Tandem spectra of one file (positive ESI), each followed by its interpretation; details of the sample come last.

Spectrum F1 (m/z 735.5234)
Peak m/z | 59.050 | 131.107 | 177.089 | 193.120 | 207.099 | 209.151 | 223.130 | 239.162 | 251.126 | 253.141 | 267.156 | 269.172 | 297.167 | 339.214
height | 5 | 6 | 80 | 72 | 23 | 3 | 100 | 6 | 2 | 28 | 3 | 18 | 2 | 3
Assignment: Tentative composition C37H76NaO12+. Another ion of the same compound would help confirm this. Observed at 478 s.

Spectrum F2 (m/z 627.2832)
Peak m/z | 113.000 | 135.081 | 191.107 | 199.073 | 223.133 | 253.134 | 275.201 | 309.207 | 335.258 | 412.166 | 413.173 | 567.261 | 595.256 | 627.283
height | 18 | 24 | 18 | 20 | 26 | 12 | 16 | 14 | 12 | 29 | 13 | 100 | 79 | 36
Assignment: Neutral losses: CH4O to 595.256, C2H4O2 to 567.261. C35H39N4O7+; most likely C35H38N4O7 as [M+H]+. No structure assigned. Observed at 475 s.

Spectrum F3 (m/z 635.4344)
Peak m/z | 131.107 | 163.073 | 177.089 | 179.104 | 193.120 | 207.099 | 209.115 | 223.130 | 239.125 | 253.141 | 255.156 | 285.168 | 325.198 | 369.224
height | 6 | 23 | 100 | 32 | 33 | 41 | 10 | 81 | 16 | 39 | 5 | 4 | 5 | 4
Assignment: Fragments with one fitting formula: 131.107 C7H15O2+. Formula: undetermined. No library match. Observed at 479 s.

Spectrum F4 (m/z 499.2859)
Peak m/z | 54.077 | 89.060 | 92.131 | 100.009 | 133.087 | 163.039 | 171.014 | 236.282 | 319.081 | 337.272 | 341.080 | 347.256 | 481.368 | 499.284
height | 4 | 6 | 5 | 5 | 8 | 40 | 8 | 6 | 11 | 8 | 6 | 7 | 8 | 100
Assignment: Fragments with one fitting formula: 133.087 C6H13O3+, 89.060 C4H9O2+. Commonly read as 133.087 (polyethylene glycol unit), though other structures fit. Formula: undetermined. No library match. Observed at 468 s.

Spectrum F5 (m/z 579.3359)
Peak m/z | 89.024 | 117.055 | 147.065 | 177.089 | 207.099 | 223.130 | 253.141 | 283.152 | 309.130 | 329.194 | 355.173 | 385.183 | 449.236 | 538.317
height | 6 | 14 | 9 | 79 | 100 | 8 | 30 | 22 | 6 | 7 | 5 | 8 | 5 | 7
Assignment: Fragments with one fitting formula: 147.065 C6H11O4+, 117.055 C5H9O3+, 89.024 C3H5O3+. Formula: undetermined. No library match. Observed at 477 s.

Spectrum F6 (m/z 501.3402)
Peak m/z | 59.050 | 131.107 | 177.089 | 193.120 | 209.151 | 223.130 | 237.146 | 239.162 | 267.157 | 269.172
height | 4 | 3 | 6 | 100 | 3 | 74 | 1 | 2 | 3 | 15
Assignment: Candidate ion formulas, none certain: C25H50NaO8+ (score 0.27, explains 94%). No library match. Observed at 479 s.

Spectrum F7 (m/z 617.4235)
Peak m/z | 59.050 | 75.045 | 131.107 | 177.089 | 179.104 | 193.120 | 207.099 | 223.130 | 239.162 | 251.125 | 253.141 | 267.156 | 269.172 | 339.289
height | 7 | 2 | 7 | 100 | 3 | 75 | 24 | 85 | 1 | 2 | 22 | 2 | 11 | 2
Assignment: Fragments with one fitting formula: 131.107 C7H15O2+. Formula: undetermined. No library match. Observed at 479 s.

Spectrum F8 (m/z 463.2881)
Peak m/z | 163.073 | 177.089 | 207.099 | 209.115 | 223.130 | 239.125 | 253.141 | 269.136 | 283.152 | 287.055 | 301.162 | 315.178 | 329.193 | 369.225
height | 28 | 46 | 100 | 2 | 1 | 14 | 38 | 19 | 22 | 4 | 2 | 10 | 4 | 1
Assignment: Tentative composition C19H39N6O7+. Observed at 467 s.

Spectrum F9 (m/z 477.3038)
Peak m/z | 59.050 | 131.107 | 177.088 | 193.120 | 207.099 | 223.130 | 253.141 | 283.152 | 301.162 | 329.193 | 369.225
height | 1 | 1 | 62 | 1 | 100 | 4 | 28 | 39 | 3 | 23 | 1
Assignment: Formula: undetermined. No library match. Observed at 466 s.

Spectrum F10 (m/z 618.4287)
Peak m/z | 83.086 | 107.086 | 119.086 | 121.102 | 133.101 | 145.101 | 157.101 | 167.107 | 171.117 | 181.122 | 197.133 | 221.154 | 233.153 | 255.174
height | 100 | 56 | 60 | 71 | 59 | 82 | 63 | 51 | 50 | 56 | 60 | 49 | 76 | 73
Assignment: Fragments with one fitting formula: 145.101 C11H13+, 121.102 C9H13+, 83.086 C6H11+. Candidate ion formulas, none certain: C36H61NO5P+ (score 0.26, explains 100%). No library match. Observed at 472 s.

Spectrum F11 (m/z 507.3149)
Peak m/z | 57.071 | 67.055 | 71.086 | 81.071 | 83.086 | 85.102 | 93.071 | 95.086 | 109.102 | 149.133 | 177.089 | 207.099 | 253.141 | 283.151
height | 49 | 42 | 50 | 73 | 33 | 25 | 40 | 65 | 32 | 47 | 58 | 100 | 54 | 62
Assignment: Fragments with one fitting formula: 95.086 C7H11+, 81.071 C6H9+, 71.086 C5H11+. Candidate ion formulas, none certain: C23H48NaO10+ (score 0.23, explains 88%). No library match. Observed at 471 s.

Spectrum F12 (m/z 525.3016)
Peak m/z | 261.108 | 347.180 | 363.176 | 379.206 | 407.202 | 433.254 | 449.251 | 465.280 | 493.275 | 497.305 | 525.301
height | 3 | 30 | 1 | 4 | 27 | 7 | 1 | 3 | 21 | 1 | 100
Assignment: Neutral losses: CH4O to 493.275, C2H4O2 to 465.280. Candidate ion formulas, none certain: C35H41O4+ (score 0.35, explains 90%). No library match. Observed at 475 s.

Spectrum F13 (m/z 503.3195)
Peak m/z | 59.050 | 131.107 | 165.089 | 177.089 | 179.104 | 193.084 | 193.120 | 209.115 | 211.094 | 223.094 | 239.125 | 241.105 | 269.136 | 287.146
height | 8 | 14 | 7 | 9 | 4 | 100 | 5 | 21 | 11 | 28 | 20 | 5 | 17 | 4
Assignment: Fragments with one fitting formula: 131.107 C7H15O2+. Formula: undetermined. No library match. Observed at 476 s.

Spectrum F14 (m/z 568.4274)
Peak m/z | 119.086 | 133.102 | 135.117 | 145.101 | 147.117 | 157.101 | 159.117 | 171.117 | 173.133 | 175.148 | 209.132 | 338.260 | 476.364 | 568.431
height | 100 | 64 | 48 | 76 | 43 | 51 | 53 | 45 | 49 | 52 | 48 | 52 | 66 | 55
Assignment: Fragments with one fitting formula: 145.101 C11H13+, 133.102 C10H13+, 119.086 C9H11+. Candidate ion formulas, none certain: C38H54N3O+ (score 0.32, explains 100%). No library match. Observed at 469 s.

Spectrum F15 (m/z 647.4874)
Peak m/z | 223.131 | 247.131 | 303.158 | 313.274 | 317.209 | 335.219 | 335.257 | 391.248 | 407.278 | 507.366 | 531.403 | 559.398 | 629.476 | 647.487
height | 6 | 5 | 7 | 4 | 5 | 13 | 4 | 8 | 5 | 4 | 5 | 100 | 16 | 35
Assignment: Neutral losses: H2O to 629.476. C37H68NaO7+; most likely C37H68O7 as [M+Na]+. No structure assigned. Observed at 471 s.

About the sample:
Organism or sample type: Petasites hybridus
MS platform: Orbitrap Fusion
Study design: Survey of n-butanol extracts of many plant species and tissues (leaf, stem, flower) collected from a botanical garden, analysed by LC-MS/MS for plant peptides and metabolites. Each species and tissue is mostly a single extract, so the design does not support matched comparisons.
Setting: botanical garden, adult live plants
Material: leaf
Dataset: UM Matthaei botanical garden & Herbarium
Keywords: Plant peptides
MassIVE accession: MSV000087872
